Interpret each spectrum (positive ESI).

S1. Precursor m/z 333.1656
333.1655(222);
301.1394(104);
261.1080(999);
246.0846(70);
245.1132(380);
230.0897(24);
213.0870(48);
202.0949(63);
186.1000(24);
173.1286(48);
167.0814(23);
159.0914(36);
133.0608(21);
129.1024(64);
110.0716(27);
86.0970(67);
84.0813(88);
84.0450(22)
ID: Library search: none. Candidate ion formulas, none certain: C14H25N2O7+ 0.52. If right, neutral C14H24N2O7, [M+H]+. If C14H25N2O7+: fragment formulas: 301.1394 C13H21N2O6+, 261.1080 C10H17N2O6+, 245.1132 C10H17N2O5+, 213.0870 C9H13N2O4+, 173.1286 C8H17N2O2+, 129.1024 C6H13N2O+, 86.0970 C5H12N+, 84.0813 C5H10N+. Precursor loses CH4O to 301.1394. RT = 0.9 min

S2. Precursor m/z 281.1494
281.1491(251) <C14H21N2O4+ precursor>;
263.1391(38);
245.1289(43) <C14H17N2O2+ loss of 2 H2O>;
235.1445(50) <C13H19N2O2+ loss of CH2O2>;
187.1441(27);
182.0812(425) <C9H12NO3+ loss of C5H9NO>;
165.0547(176) <C9H9O3+ loss of C5H12N2O>;
147.1128(25);
136.0758(999) <C8H10NO+ loss of C6H11NO3>;
130.0864(28);
129.1024(86) <C6H13N2O+ loss of C8H8O3>;
123.0794(39);
123.0442(22);
121.0844(31);
120.0810(52);
119.0494(65) <C8H7O+ loss of C6H14N2O3>;
110.0717(27);
104.0532(55);
91.0547(48) <C7H7+ loss of C7H14N2O4>;
86.0970(119) <C5H12N+ loss of C9H9NO4>;
84.0813(105) <C5H10N+ loss of C9H11NO4>;
84.0450(51) <C4H6NO+ loss of C10H15NO3>
ID: C14H21N2O4+; most likely C14H20N2O4 as [M+H]+. No structure assigned. Estimated probability 0.96. RT = 1.4 min.
Possible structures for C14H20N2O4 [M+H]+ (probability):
- Val-Tyr, CC(C)C(N)C(=O)NC(Cc1ccc(O)cc1)C(=O)O: 13%
- 2-(5-aminopentanoylamino)-3-(4-hydroxyphenyl)propanoic acid, NCCCCC(=O)NC(Cc1ccc(O)cc1)C(=O)O: 9%
- Tyrosyl-Valine, CC(C)C(NC(=O)C(N)Cc1ccc(O)cc1)C(=O)O: 6%
- other: 72%

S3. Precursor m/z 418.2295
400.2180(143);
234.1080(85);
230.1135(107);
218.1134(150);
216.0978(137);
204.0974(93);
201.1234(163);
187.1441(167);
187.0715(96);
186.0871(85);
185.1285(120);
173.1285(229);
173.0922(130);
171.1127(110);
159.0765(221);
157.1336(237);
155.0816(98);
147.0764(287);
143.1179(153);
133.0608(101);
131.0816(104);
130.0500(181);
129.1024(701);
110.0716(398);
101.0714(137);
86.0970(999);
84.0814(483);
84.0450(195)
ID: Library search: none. No formula scored well. Small ions: 173.1285 C8H17N2O2+, 173.0922 C7H13N2O3+, 171.1127 C8H15N2O2+, 159.0765 C6H11N2O3+, 157.1336 C8H17N2O+, 155.0816 C7H11N2O2+, 147.0764 C5H11N2O3+, 143.1179 C7H15N2O+, 131.0816 C5H11N2O2+, 130.0500 C5H8NO3+, 129.1024 C6H13N2O+, 110.0716 C5H8N3+, 101.0714 C4H9N2O+, 86.0970 C5H12N+. RT = 1.0 min

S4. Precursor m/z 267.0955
267.0961(242) <C10H16N2NaO5+ precursor>;
262.1917(88);
249.1486(30);
249.0847(999) <C10H14N2NaO4+ loss of H2O>;
231.0751(33);
205.0952(31);
192.0631(47) <C8H11NNaO3+ loss of C2H5NO2>;
190.0712(51) <C7H12NO5+ loss of C3H4NNa>;
175.1195(27);
173.1291(24);
170.0810(59) <C8H12NO3+ loss of C2H4NNaO2>;
165.0013(28);
162.0911(32);
147.1129(32);
130.0865(36);
129.1025(180) <C6H13N2O+ loss of C4H3NaO4>;
123.0868(46);
120.0813(27);
116.0712(26);
110.0717(93);
104.0428(34);
103.0395(62) <C4H7O3+ loss of C6H9N2NaO2>;
102.0551(30);
88.0398(25);
86.0971(142) <C5H12N+ loss of C5H4NNaO5>;
84.0814(300) <C5H10N+ loss of C5H6NNaO5>;
84.0450(102) <C4H6NO+ loss of C6H10NNaO4>;
80.9485(24)
ID: Tentative composition C10H16N2NaO5+. Estimated probability 0.53. RT = 0.7 min.
Possible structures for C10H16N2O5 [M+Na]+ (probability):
- Palythine, COC1=C(NCC(=O)O)CC(O)(CO)CC1=N: 15%
- other: 85%

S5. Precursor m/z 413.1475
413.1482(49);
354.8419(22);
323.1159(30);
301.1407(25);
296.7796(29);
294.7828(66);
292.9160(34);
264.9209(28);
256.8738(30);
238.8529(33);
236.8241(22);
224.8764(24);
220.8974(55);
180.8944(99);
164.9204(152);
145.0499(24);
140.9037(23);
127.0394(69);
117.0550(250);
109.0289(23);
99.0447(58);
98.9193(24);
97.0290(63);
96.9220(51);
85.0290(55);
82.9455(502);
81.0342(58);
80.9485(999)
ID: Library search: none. No formula scored well. Small ions: 127.0394 C6H7O3+, 117.0550 C5H9O3+. RT = 0.6 min

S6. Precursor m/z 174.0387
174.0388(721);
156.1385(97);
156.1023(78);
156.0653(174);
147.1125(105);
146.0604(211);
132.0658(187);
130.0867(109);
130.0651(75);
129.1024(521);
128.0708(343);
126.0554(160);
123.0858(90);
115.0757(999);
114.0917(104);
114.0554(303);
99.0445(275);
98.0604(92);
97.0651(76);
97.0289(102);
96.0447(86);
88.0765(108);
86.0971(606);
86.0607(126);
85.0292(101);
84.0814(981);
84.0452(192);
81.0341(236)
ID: Tentative composition C5H5N5NaO+. Another ion of the same compound would help confirm this. RT = 0.9 min

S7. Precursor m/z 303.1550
285.1334(27);
259.0818(22);
245.1132(999) <C10H17N2O5+ loss of C3H6O>;
230.0897(134) <C9H14N2O5+•>;
209.0917(45) <C10H13N2O3+ loss of C3H10O3>;
199.1079(22);
186.0999(185);
156.0768(65);
152.0568(24);
143.1180(32);
129.1024(70) <C6H13N2O+ loss of C7H10O5>;
120.0810(25);
110.0716(260);
86.0970(76) <C5H12N+>;
84.0814(89) <C5H10N+>;
84.0450(25)
ID: Tentative composition C13H23N2O6+. Estimated probability 0.60. RT = 0.9 min.
Possible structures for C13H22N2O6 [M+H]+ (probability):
- Palythinol, COC1=C(NCC(=O)O)CC(O)(CO)CC1=NC(C)CO: 45%
- other: 55%

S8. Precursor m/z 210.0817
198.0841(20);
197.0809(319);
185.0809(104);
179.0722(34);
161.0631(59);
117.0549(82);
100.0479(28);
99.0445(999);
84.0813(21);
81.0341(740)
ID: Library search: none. No formula scored well. Small ions: 117.0549 C5H9O3+. RT = 0.8 min

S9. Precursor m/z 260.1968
260.1965(312) <C12H26N3O3+ precursor>;
245.1083(21);
243.1703(133) <C12H23N2O3+ loss of NH3>;
242.1863(27);
185.1285(53) <C9H17N2O2+ loss of C3H9NO>;
171.1128(88) <C8H15N2O2+ loss of C4H11NO>;
161.0921(20);
157.1335(141) <C8H17N2O+ loss of C4H9NO2>;
156.0767(22);
147.1128(245) <C6H15N2O2+ loss of C6H11NO>;
147.0764(132) <C5H11N2O3+ loss of C7H15N>;
143.1179(257) <C7H15N2O+ loss of C5H11NO2>;
130.0863(149) <C6H12NO2+ loss of C6H14N2O>;
130.0500(66) <C5H8NO3+ loss of C7H18N2>;
129.1024(389) <C6H13N2O+ loss of C6H13NO2>;
120.0810(70);
110.0716(45) <C5H8N3+ loss of C7H18O3>;
101.1078(45) <C5H13N2+ loss of C7H13NO3>;
86.0970(503) <C5H12N+ loss of C7H14N2O3>;
84.0814(999) <C5H10N+ loss of C7H16N2O3>;
84.0450(49) <C4H6NO+ loss of C8H20N2O2>
ID: Tentatively H-Lys-Leu-OH, CC(C)CC(NC(=O)C(N)CCCCN)C(=O)O or a related isomer (C12H25N3O3, [M+H]+). Class: Carboxylic acids and derivatives. Estimated probability 0.55. RT = 0.9 min.
Possible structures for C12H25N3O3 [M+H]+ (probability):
- H-Lys-Leu-OH, CC(C)CC(NC(=O)C(N)CCCCN)C(=O)O: 55%
- Lysyl-Isoleucine, CCC(C)C(NC(=O)C(N)CCCCN)C(=O)O: 4%
- other: 41%

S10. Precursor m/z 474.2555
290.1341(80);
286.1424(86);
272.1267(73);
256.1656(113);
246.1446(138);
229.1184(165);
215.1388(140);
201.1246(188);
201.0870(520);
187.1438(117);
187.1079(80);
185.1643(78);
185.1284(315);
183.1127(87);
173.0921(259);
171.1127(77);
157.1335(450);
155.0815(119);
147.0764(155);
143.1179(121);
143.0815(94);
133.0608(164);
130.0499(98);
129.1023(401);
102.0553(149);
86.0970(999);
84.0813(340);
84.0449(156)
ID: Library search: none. Candidate ion formulas, none certain: C20H36N5O8+ 0.15. Small ions: 173.0921 C7H13N2O3+, 171.1127 C8H15N2O2+, 157.1335 C8H17N2O+, 155.0815 C7H11N2O2+, 147.0764 C5H11N2O3+, 143.1179 C7H15N2O+, 143.0815 C6H11N2O2+, 130.0499 C5H8NO3+, 129.1023 C6H13N2O+, 102.0553 C4H8NO2+, 86.0970 C5H12N+, 84.0449 C4H6NO+. RT = 2.2 min

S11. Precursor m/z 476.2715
359.2296(104) <C16H31N4O5+ loss of C4H7NO3>;
274.1399(254) <C11H20N3O5+>;
258.1449(93) <C11H20N3O4+>;
256.1292(648) <C11H18N3O4+>;
240.1338(141) <C11H18N3O3+>;
232.1291(176) <C9H18N3O4+>;
203.1391(105) <C9H19N2O3+>;
203.1029(109) <C8H15N2O4+>;
201.1234(160) <C9H17N2O3+>;
187.1442(110) <C9H19N2O2+>;
185.1281(199) <C9H17N2O2+>;
185.0921(806) <C8H13N2O3+>;
175.1071(90) <C7H15N2O3+>;
173.1285(190) <C8H17N2O2+>;
173.0924(102) <C7H13N2O3+>;
159.0766(144) <C6H11N2O3+>;
157.1335(344) <C8H17N2O+>;
157.0973(133) <C7H13N2O2+>;
145.0972(180) <C6H13N2O2+>;
141.0659(93) <C6H9N2O2+>;
136.0758(93) <C8H10NO+>;
130.0864(125) <C6H12NO2+>;
129.1024(382) <C6H13N2O+>;
120.0809(90);
110.0717(101) <C5H8N3+>;
86.0970(999) <C5H12N+>;
84.0814(220) <C5H10N+>;
84.0450(158) <C4H6NO+>
ID: C20H38N5O8+; most likely C20H37N5O8 as [M+H]+. No structure assigned. Class: Polypeptides. A better scan would help confirm this. Estimated probability 0.92. RT = 2.3 min

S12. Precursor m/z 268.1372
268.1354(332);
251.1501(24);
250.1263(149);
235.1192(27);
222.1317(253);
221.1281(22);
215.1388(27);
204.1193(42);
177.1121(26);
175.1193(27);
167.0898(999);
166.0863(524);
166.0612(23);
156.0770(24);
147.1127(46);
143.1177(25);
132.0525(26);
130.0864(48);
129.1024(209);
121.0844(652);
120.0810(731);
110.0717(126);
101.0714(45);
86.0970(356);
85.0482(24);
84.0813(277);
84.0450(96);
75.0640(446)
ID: Ion formula C13H19N2O4+; adduct and structure open. The selected precursor is its M+1 isotope peak. RT = 2.3 min

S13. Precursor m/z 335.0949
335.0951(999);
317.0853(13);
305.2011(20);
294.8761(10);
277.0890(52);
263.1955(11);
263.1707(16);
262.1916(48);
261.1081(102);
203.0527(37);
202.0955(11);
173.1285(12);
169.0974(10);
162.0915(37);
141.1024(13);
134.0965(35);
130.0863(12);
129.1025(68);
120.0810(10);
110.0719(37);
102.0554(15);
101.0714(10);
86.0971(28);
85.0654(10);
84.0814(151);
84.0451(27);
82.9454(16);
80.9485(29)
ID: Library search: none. No formula scored well. Precursor loses C5H8O4 to 203.0527. Small ions: 169.0974 C8H13N2O2+, 141.1024 C7H13N2O+, 134.0965 C9H12N+, 130.0863 C6H12NO2+, 129.1025 C6H13N2O+, 102.0554 C4H8NO2+, 101.0714 C4H9N2O+, 85.0654 C5H9O+. RT = 0.7 min

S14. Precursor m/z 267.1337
267.1342(282) <C13H19N2O4+ precursor>;
249.1235(105) <C13H17N2O3+ loss of H2O>;
221.1285(190) <C12H17N2O2+ loss of CH2O2>;
203.1181(39);
177.1023(21);
176.1072(29);
175.1196(28);
166.0863(999) <C9H12NO2+ loss of C4H7NO2>;
158.0961(23);
149.0597(20);
147.1128(42) <C6H15N2O2+ loss of C7H4O2>;
143.1179(28);
136.0758(28);
131.0493(28);
130.0865(34);
129.1024(117) <C6H13N2O+ loss of C7H6O3>;
120.0810(811);
113.0713(44) <C5H9N2O+ loss of C8H10O3>;
110.0716(39);
101.0714(51) <C4H9N2O+ loss of C9H10O3>;
91.0546(21);
86.0970(183) <C5H12N+ loss of C8H7NO4>;
84.0814(138) <C5H10N+ loss of C8H9NO4>;
84.0450(79) <C4H6NO+ loss of C9H13NO3>
ID: [M+H]+ of C13H18N2O4; probably H-Thr-Phe-OH, CC(O)C(N)C(=O)NC(Cc1ccccc1)C(=O)O or a near isomer. Estimated probability 0.83. RT = 2.1 min.
Possible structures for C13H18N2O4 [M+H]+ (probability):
- H-Thr-Phe-OH, CC(O)C(N)C(=O)NC(Cc1ccccc1)C(=O)O: 83%
- other: 17%

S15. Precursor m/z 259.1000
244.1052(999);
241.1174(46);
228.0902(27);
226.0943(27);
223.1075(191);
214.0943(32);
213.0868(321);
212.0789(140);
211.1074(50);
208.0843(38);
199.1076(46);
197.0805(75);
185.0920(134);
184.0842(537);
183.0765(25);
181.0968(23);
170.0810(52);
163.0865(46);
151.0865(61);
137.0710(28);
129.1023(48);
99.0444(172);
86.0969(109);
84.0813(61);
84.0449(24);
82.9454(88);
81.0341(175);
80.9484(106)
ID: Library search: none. No formula scored well. Small ions: 99.0444 C5H7O2+. RT = 0.8 min

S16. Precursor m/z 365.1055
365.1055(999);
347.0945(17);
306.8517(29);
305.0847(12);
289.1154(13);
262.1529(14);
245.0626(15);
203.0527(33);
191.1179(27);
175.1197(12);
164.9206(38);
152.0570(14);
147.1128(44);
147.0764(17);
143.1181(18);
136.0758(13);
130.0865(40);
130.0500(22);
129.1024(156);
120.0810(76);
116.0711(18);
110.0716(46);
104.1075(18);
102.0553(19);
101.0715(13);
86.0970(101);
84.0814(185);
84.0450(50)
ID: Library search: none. No formula scored well. Precursor loses C6H10O5 to 203.0527. Small ions: 147.1128 C6H15N2O2+, 147.0764 C5H11N2O3+, 143.1181 C7H15N2O+, 136.0758 C8H10NO+, 130.0865 C6H12NO2+, 130.0500 C5H8NO3+, 129.1024 C6H13N2O+, 116.0711 C5H10NO2+, 110.0716 C5H8N3+, 104.1075 C5H14NO+, 102.0553 C4H8NO2+, 101.0715 C4H9N2O+. RT = 0.9 min

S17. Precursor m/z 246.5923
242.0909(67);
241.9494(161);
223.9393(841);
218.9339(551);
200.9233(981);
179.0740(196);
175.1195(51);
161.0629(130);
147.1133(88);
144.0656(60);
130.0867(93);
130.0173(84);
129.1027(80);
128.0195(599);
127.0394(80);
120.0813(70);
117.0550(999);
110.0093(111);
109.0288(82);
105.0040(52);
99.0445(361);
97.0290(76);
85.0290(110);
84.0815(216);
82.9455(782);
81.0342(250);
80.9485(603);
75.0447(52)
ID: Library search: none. No formula scored well. RT = 0.6 min

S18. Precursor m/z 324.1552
306.1444(65) <C15H20N3O4+ loss of H2O>;
249.1232(118) <C13H17N2O3+ loss of C2H5NO2>;
235.1063(29);
223.1075(74) <C11H15N2O3+ loss of C4H7NO2>;
221.1283(607) <C12H17N2O2+ loss of C3H5NO3>;
207.1127(245) <C11H15N2O2+ loss of C4H7NO3>;
205.0972(38);
187.0712(28);
177.1022(379) <C10H13N2O+ loss of C5H9NO4>;
176.1070(60) <C11H14NO+ loss of C4H8N2O4>;
166.0862(65) <C9H12NO2+ loss of C6H10N2O3>;
162.0913(36);
159.0766(37);
158.0963(37);
136.0758(22);
132.0807(20);
131.0815(54) <C5H11N2O2+ loss of C10H11NO3>;
130.0500(31);
129.1023(112) <C6H13N2O+ loss of C9H9NO4>;
120.0809(999);
116.0708(20);
110.0716(78) <C5H8N3+>;
102.0553(41) <C4H8NO2+>;
101.0713(102) <C4H9N2O+>;
87.0558(35);
86.0970(163) <C5H12N+>;
84.0813(115) <C5H10N+>;
84.0449(90) <C4H6NO+>
ID: Tentatively Thr-Phe-Gly, CC(O)C(N)C(=O)NC(Cc1ccccc1)C(=O)NCC(=O)O or a related isomer (C15H21N3O5, [M+H]+). A better scan would help confirm this. Estimated probability 0.58. RT = 2.2 min.
Possible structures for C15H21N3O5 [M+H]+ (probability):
- Thr-Phe-Gly, CC(O)C(N)C(=O)NC(Cc1ccccc1)C(=O)NCC(=O)O: 58%
- other: 42%

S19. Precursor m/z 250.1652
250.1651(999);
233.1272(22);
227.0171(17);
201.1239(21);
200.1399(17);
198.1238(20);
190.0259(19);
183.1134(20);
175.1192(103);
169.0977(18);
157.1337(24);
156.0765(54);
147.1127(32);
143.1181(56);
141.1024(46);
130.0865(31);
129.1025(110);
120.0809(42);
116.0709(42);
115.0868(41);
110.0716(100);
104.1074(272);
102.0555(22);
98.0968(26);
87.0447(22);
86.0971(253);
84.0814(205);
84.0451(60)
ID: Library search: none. No formula scored well. Precursor loses C6H10O4 to 104.1074. Small ions: 157.1337 C8H17N2O+, 143.1181 C7H15N2O+, 141.1024 C7H13N2O+, 130.0865 C6H12NO2+, 129.1025 C6H13N2O+, 116.0709 C5H10NO2+, 115.0868 C5H11N2O+, 110.0716 C5H8N3+, 104.1074 C5H14NO+, 102.0555 C4H8NO2+, 98.0968 C6H12N+. RT = 0.7 min

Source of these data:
Study organism: Lingulodinium
Acquired on: Q Exactive
Study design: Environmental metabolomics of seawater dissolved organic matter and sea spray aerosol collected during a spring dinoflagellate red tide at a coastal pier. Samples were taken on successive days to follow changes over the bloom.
Sample metadata: material: seawater dissolved organic matter (PPL extracted); method: positive mode; setting: coastal pier, red tide bloom
Dataset: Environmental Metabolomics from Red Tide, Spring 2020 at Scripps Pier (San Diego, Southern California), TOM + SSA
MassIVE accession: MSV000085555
